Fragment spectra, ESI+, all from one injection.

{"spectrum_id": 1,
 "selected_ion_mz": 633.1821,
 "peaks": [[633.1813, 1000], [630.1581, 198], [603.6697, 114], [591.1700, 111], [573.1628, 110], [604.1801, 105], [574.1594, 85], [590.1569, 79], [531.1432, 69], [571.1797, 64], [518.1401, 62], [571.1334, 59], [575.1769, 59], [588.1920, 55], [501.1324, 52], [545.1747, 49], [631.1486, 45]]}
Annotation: Neutral losses: C2H2O to 591.1700, C2H4O2 to 573.1628. tR 324 s.

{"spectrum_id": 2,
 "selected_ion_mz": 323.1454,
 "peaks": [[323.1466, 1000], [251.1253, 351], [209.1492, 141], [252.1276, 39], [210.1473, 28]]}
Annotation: Tentative composition C15H24NaO6+. This scan alone may not settle the call. tR 329 s.
Peak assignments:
251.1253 C12H20NaO4+
323.1466 C15H24NaO6+ (precursor)

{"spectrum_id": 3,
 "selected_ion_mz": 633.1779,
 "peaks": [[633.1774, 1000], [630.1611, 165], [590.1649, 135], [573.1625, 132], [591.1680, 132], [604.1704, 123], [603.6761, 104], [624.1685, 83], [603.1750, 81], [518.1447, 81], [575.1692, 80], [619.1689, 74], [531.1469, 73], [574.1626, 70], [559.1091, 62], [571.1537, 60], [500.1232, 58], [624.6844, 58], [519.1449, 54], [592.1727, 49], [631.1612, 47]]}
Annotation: Tentative composition C28H34NaO15+. This scan alone may not settle the call. tR 329 s.

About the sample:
Organism or sample type: Mus musculus
Mass spectrometer: impact
Preparation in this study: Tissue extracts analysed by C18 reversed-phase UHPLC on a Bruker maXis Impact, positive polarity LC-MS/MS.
Method: C18 RP-UHPLC positive maXis Impact
Material: vagina
Treatment: Candida colonization
MassIVE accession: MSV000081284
